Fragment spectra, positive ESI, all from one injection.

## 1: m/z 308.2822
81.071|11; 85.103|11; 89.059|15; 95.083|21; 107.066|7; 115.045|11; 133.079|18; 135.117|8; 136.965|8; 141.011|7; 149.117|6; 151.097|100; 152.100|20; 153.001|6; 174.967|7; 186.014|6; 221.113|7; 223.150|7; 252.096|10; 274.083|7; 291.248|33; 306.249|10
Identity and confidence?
By mass alone: 89.059 C4H9O2+, 81.071 C6H9+. Commonly read as 89.059 (polyethylene glycol unit), though other structures fit. Formula: undetermined. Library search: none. It comes off at 350 s.

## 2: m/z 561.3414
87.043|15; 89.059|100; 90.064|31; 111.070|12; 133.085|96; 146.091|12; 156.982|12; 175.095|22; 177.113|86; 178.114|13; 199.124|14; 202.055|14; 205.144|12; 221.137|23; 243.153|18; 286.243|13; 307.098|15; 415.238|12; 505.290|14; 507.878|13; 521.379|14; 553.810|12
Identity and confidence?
By mass alone: 89.059 C4H9O2+, 87.043 C4H7O2+. Commonly read as 89.059 (polyethylene glycol unit), though other structures fit. Formula: undetermined. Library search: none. It comes off at 212 s.

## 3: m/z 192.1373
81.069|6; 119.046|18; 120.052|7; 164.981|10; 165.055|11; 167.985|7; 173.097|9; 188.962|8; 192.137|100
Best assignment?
Ion formula C12H18NO+; adduct and structure open. A better scan would help confirm this. It comes off at 251 s.

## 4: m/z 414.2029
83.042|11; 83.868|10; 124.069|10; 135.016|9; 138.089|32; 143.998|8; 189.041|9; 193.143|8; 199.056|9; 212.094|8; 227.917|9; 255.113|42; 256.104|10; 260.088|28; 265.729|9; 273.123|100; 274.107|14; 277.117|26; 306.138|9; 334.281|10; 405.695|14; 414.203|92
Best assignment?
Tentative composition C22H28N3O5+. It comes off at 169 s.
Annotated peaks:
  414.203: precursor
  277.117: C14H17N2O4+
  274.107: C15H16NO4+
  273.123: C15H17N2O3+
  256.104: C11H16N2O5+•
  255.113: C15H15N2O2+
  193.143: C9H21O4+

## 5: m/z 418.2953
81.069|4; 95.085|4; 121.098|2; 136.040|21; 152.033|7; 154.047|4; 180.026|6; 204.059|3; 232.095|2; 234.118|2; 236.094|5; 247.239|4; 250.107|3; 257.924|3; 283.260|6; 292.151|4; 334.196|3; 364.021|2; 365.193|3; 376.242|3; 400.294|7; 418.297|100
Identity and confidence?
Ion formula C25H40NO4+; adduct and structure open. It comes off at 452 s.

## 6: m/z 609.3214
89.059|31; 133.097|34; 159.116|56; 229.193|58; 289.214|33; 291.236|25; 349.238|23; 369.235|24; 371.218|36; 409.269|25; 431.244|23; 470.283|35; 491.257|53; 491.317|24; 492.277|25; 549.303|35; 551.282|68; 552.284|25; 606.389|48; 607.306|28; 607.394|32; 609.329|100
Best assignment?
By mass alone: 89.059 C4H9O2+. Commonly read as 89.059 (polyethylene glycol unit), though other structures fit. Formula: undetermined. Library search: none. It comes off at 355 s.

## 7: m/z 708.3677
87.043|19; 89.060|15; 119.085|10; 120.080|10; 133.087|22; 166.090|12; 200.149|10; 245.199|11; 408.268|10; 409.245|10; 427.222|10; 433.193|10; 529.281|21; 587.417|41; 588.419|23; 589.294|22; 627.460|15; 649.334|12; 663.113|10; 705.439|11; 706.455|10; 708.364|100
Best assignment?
By mass alone: 120.080 C8H10N+, 119.085 C9H11+, 89.060 C4H9O2+, 87.043 C4H7O2+. Commonly read as 120.080 (phenylalanine immonium), 89.060 (polyethylene glycol unit), though other structures fit. Formula: undetermined. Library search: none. It comes off at 357 s.

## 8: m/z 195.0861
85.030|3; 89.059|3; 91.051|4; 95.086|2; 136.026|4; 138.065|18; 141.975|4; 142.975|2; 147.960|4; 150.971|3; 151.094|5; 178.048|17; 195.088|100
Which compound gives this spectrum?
By mass alone: 95.086 C7H11+, 89.059 C4H9O2+. Commonly read as 89.059 (polyethylene glycol unit), though other structures fit. Formula: undetermined. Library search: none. It comes off at 131 s.

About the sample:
Organism or sample type: Homo sapiens
Instrument: maXis impact HD
Preparation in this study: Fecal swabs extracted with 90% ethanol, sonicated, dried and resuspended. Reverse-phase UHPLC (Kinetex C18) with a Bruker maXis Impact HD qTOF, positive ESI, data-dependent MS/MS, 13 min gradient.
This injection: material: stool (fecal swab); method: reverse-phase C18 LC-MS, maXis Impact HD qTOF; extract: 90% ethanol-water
Study: American Gut Phase 1 - Metabolomics
